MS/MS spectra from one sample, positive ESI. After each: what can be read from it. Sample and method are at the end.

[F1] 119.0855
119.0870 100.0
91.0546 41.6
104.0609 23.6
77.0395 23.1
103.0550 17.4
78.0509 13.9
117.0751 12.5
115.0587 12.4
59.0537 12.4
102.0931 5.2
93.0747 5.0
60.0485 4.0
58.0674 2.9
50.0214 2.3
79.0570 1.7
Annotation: Tentative composition C9H11+. Possibly formed in the source. Observed at 46 s.

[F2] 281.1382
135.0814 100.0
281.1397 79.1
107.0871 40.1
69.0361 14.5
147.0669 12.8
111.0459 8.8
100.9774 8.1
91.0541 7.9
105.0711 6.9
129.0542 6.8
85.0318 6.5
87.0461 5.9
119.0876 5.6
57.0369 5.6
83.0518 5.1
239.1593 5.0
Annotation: The ion is C15H21O5+. A better scan would help confirm this. Estimated probability 0.94. Observed at 44 s.
Peaks:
  m/z 91.0541 C7H7+
  m/z 105.0711 C8H9+
  m/z 107.0871 C8H11+
  m/z 129.0542 C6H9O3+
  m/z 135.0814 C9H11O+
  m/z 147.0669 C6H11O4+
  m/z 281.1397 C15H21O5+ precursor

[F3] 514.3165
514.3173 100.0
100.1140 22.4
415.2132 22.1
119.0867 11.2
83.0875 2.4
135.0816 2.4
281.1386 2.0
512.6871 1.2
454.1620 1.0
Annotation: Small ions: 135.0816 C9H11O+, 119.0867 C9H11+. Formula: undetermined. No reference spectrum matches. Observed at 41 s.

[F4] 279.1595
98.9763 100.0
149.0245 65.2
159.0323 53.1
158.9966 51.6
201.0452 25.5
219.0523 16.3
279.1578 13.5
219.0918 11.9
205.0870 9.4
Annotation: Likely calcium adduct ion: CaC10H27N2O4+. Estimated probability 0.73. Observed at 60 s.

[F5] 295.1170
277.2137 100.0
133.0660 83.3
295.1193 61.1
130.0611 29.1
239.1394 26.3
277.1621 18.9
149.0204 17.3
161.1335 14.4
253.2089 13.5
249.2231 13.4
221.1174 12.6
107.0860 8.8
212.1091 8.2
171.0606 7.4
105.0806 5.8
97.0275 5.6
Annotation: Neutral losses: C2H2O3 to 221.1174. Small ions: 161.1335 C12H17+, 107.0860 C8H11+. Formula: undetermined. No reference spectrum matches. Observed at 33 s.

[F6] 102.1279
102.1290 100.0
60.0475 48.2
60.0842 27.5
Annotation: Tentative composition C6H16N+. Observed at 59 s.

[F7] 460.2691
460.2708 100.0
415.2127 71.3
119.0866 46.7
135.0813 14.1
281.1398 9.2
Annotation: Tentative composition C26H38NO6+. Estimated probability 0.59. Observed at 39 s.
Peaks:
  m/z 119.0866 C9H11+
  m/z 135.0813 C9H11O+
  m/z 281.1398 C15H21O5+
  m/z 415.2127 C24H31O6+ (C2H7N lost)
  m/z 460.2708 C26H38NO6+ precursor

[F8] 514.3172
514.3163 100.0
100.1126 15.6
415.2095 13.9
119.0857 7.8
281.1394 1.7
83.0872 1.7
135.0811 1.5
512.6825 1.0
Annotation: Small ions: 119.0857 C9H11+, 100.1126 C6H14N+. Formula: undetermined. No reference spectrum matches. Observed at 30 s.

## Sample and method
Run type: pooled QC
Study: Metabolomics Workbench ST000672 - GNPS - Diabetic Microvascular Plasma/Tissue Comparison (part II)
